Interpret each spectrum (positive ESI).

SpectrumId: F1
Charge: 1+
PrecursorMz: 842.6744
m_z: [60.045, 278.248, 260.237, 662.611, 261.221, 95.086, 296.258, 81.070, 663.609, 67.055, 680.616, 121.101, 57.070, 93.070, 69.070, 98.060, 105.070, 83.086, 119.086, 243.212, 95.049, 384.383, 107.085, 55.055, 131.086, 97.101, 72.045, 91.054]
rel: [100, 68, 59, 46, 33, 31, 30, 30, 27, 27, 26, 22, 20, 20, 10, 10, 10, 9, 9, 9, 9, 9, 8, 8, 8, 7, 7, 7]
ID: Precursor loses C6H12O6 to 662.611. Fragments with one fitting formula: 131.086 C10H11+, 121.101 C9H13+, 119.086 C9H11+, 107.085 C8H11+, 105.070 C8H9+, 97.101 C7H13+, 95.086 C7H11+, 93.070 C7H9+, 91.054 C7H7+, 83.086 C6H11+, 81.070 C6H9+, 72.045 C3H6NO+, 69.070 C5H9+, 67.055 C5H7+, 60.045 C2H6NO+, 57.070 C4H9+, 55.055 C4H7+. No confident formula. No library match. It comes off at 6.8 min.

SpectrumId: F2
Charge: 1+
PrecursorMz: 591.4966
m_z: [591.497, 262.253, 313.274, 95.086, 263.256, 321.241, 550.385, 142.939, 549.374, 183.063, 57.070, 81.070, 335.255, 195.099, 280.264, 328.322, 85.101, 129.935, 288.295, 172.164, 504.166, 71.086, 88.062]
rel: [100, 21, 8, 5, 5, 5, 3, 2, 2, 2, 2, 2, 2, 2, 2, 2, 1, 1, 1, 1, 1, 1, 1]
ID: The ion is C35H68NaO5+. Another ion of the same compound would help confirm this. It comes off at 6.7 min.

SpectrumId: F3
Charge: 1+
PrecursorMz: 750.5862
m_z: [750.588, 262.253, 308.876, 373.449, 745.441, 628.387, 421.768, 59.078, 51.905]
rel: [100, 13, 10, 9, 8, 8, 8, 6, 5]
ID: Probably HexCer 38:4;O2, C44H79NO8, as [M+H]+. It comes off at 6.7 min.

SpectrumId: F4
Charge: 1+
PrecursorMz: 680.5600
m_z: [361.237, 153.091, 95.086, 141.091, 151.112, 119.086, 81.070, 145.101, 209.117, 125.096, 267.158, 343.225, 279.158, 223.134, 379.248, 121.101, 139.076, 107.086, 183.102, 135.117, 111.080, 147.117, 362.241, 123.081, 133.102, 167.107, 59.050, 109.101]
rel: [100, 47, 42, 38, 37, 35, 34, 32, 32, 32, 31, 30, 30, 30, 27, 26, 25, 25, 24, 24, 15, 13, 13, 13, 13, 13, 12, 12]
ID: Candidate ion formulas, none certain: C37H79NO7P+, score 0.56; C44H74NO4+, score 0.35. Top candidate: [M+H]+ of C37H78NO7P. Assuming C37H79NO7P+: peaks explained: 279.158 C16H23O4+, 267.158 C15H23O4+, 223.134 C13H19O3+, 209.117 C12H17O3+, 183.102 C10H15O3+, 167.107 C10H15O2+, 153.091 C9H13O2+, 151.112 C10H15O+, 147.117 C11H15+, 145.101 C11H13+, 141.091 C8H13O2+, 139.076 C8H11O2+, 135.117 C10H15+, 133.102 C10H13+, 125.096 C8H13O+, 123.081 C8H11O+, 121.101 C9H13+, 119.086 C9H11+, 111.080 C7H11O+, 109.101 C8H13+, 107.086 C8H11+, 95.086 C7H11+, 81.070 C6H9+, 59.050 C3H7O+. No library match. It comes off at 6.7 min.

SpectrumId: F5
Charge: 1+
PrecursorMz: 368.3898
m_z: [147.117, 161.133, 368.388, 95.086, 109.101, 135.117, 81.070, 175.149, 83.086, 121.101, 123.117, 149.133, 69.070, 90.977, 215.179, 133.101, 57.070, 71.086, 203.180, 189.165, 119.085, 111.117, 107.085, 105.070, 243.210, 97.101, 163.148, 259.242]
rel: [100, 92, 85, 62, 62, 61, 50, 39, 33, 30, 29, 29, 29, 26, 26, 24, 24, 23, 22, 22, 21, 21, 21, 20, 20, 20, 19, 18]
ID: Candidate ion formulas, none certain: C24H50NO+, score 0.71. Top candidate: [M+H]+ of C24H49NO. Assuming C24H50NO+: assigned ions: 163.148 C12H19+, 149.133 C11H17+, 135.117 C10H15+, 123.117 C9H15+, 121.101 C9H13+, 111.117 C8H15+, 109.101 C8H13+, 107.085 C8H11+, 97.101 C7H13+, 95.086 C7H11+, 83.086 C6H11+, 81.070 C6H9+, 71.086 C5H11+, 69.070 C5H9+, 57.070 C4H9+. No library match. It comes off at 6.7 min.

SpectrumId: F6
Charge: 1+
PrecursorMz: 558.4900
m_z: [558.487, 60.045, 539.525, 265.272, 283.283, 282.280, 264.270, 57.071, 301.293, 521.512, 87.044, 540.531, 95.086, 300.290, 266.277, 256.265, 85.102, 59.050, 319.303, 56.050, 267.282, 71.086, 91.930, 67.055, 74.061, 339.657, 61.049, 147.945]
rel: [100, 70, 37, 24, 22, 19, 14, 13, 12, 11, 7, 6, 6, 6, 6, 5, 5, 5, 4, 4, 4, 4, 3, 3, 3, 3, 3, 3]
ion: ["C34H65NNaO3+ precursor", "C2H6NO+", null, null, null, "C18H36NO+", "C18H34N+", "C4H9+", null, null, "C4H7O2+", null, "C7H11+", "C18H38NO2+", null, "C16H34NO+", "C6H13+", "C3H7O+", null, "C3H6N+", null, "C5H11+", null, "C5H7+", "C3H8NO+", null, null, null]
ID: Probably Cer 34:2;O2, C34H65NO3, as [M+Na]+. Another ion of the same compound would help confirm this. Estimated probability 0.85. It comes off at 6.7 min.

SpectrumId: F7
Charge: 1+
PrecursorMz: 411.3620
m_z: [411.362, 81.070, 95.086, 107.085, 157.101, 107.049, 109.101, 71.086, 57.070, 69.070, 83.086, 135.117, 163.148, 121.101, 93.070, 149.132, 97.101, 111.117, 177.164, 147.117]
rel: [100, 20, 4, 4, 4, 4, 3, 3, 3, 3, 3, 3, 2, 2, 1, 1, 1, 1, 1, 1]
ion: ["C29H47O+ precursor", "C6H9+", "C7H11+", "C8H11+", "C12H13+", "C7H7O+", "C8H13+", "C5H11+", "C4H9+", "C5H9+", "C6H11+", "C10H15+", "C12H19+", "C9H13+", "C7H9+", "C11H17+", "C7H13+", "C8H15+", "C13H21+", "C11H15+"]
ID: Likely formula C29H46O ([M+H]+, ion C29H47O+). Estimated probability 0.81. It comes off at 6.8 min.
Possible structures (probability): Stigmasta-3,5-dien-7-one, CCC(CCC(C)C1CCC2C3C(=O)C=C4C=CCCC4(C)C3CCC12C)C(C)C as [M+H]+ (32%); CCC(CCC(C)C1CCC2C3C(=O)C=C4CC(O)CCC4(C)C3CCC12C)C(C)C as [M+H-H2O]+ (6%); Stigmasta-4,6-dien-3-one, CCC(CCC(C)C1CCC2C3C=CC4=CC(=O)CCC4(C)C3CCC12C)C(C)C as [M+H]+ (4%); none of these (58%)

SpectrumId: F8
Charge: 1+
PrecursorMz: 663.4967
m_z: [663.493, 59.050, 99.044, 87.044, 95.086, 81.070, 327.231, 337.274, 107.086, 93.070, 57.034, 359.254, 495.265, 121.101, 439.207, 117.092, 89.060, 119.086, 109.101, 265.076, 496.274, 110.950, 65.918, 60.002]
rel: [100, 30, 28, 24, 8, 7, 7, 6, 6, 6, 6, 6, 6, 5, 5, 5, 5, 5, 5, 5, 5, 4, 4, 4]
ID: Fragments with one fitting formula: 121.101 C9H13+, 119.086 C9H11+, 117.092 C6H13O2+, 109.101 C8H13+, 107.086 C8H11+, 95.086 C7H11+, 93.070 C7H9+, 89.060 C4H9O2+, 87.044 C4H7O2+, 81.070 C6H9+, 59.050 C3H7O+, 57.034 C3H5O+. Often a marker: 89.060 (polyethylene glycol unit); isomers are possible. Candidate ion formulas, none certain: C43H67O5+, score 0.16; C38H67N2O7+, score 0.09. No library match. It comes off at 6.8 min.

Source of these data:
Sample origin: Homo sapiens
Instrument: Q Exactive
Study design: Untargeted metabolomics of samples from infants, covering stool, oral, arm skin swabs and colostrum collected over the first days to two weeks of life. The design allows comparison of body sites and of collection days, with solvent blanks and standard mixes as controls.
Sample: extract: ethanol-water (9:1); time: day 2; material: feces; method: C18 reverse phase, positive ESI, Q Exactive
